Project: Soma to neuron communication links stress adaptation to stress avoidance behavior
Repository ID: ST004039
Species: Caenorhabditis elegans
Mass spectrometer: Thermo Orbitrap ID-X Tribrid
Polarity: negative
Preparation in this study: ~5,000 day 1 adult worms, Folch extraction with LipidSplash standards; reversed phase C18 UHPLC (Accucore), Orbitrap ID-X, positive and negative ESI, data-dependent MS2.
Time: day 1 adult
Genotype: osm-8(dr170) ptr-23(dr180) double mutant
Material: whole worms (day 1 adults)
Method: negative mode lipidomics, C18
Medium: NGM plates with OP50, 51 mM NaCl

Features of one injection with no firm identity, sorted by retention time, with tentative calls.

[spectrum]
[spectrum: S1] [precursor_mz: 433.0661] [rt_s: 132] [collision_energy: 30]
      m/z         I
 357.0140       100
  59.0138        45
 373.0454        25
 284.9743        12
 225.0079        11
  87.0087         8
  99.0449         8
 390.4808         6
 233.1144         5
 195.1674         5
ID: No formula scored well. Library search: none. The spectrum may be mixed.

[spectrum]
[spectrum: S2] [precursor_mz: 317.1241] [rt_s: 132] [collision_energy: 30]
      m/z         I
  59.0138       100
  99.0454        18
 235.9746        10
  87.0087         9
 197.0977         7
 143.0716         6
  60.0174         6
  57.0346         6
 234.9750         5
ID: Composition C14H21O8-; not identified further. A better scan would help confirm this. The spectrum may be mixed.
Fragment ions: 57.0346 = C3H5O- | 59.0138 = C2H3O2- | 87.0087 = C3H3O3- | 99.0454 = C5H7O2- | 143.0716 = C7H11O3-

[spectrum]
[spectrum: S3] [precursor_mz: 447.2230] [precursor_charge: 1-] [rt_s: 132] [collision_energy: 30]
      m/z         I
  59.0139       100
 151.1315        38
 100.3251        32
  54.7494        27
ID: Composition C21H35O10-; not identified further. A better scan would help confirm this.
Fragment ions: 59.0139 = C2H3O2-

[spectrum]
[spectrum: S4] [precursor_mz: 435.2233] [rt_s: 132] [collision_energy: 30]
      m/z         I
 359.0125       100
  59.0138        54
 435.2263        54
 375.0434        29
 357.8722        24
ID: Ion formula probably C20H35O10-. This ion alone may not settle the call. The spectrum may be mixed.

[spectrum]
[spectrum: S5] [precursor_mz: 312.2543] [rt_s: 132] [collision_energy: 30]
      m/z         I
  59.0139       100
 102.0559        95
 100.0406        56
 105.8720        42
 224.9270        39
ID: Ion formula probably C18H34NO3-.
Fragment ions: 59.0139 = C2H3O2- | 100.0406 = C4H6NO2- | 102.0559 = C4H8NO2-
Chance of each structure for C18H35NO3 [M-H]-: GABA-C14:0, CCCCCCCCCCCCCC(=O)NCCCC(=O)O 0.28 | 3-[methyl(tetradecanoyl)amino]propanoic acid, CCCCCCCCCCCCCC(=O)N(C)CCC(=O)O 0.06 | none of these 0.66

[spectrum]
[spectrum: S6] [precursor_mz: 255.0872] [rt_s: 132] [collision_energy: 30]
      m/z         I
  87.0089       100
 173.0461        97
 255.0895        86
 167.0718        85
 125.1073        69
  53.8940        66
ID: Ion formula probably C12H15O6-. The spectrum may be mixed.
Fragment ions: 87.0089 = C3H3O3- | 167.0718 = C9H11O3- (loss of C3H4O3) | 173.0461 = C7H9O5- (loss of C5H6O) | 255.0895 = C12H15O6- (precursor)

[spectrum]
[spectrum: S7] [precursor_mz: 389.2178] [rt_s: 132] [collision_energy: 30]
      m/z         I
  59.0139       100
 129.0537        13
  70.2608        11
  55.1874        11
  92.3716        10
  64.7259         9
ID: Ion formula probably C19H33O8-. The spectrum may be mixed.
Fragment ions: 59.0139 = C2H3O2-

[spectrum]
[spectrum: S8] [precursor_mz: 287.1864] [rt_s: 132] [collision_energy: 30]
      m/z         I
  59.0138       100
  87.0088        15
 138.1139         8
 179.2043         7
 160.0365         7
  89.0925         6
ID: Likely formula C15H28O5 ([M-H]-, ion C15H27O5-). The spectrum may be mixed.
Fragment ions: 59.0138 = C2H3O2- | 87.0088 = C3H3O3-

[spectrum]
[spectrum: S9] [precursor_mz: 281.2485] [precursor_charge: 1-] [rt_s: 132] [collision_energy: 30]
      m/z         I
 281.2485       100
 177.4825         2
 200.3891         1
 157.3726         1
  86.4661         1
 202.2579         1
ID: Ion formula probably C18H33O2-. A better scan would help confirm this.

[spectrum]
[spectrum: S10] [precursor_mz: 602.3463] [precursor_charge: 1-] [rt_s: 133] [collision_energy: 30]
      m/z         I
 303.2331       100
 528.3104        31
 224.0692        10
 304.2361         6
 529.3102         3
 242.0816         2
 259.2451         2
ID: Probably LPC 20:4, C28H50NO7P, as [M+CH3COO]-.
Fragment ions: 224.0692 = C7H15NO5P- | 303.2331 = C20H31O2- | 528.3104 = C27H47NO7P- (loss of C3H6O2)

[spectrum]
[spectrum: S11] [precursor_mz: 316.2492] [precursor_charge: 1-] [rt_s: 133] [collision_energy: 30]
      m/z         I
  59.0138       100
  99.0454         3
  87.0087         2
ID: Likely formula C17H35NO4 ([M-H]-, ion C17H34NO4-). A better scan would help confirm this.
Fragment ions: 59.0138 = C2H3O2-

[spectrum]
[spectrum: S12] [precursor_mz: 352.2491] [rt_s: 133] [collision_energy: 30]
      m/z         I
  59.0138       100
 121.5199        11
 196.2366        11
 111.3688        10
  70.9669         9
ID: Composition C20H34NO4-; not identified further.
Fragment ions: 59.0138 = C2H3O2-

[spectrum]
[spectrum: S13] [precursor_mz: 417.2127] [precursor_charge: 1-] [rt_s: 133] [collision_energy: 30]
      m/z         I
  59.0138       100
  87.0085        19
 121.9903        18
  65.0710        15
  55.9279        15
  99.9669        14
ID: Composition C20H33O9-; not identified further. A better scan would help confirm this.
Fragment ions: 59.0138 = C2H3O2- | 87.0085 = C3H3O3-

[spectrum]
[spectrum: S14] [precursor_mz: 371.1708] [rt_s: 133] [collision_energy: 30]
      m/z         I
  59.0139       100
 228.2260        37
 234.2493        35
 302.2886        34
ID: Ion formula probably C18H27O8-. The spectrum may be mixed.

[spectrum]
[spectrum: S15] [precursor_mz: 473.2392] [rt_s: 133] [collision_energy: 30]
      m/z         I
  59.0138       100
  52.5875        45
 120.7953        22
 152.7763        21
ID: Ion formula probably C23H37O10-. This ion alone may not settle the call. The spectrum may be mixed.
Fragment ions: 59.0138 = C2H3O2-

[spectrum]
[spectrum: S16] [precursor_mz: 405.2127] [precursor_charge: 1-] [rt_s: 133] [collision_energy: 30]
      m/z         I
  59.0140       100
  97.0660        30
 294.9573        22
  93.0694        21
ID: Ion formula probably C19H33O9-. The spectrum may be mixed.
Fragment ions: 59.0140 = C2H3O2- | 97.0660 = C6H9O-
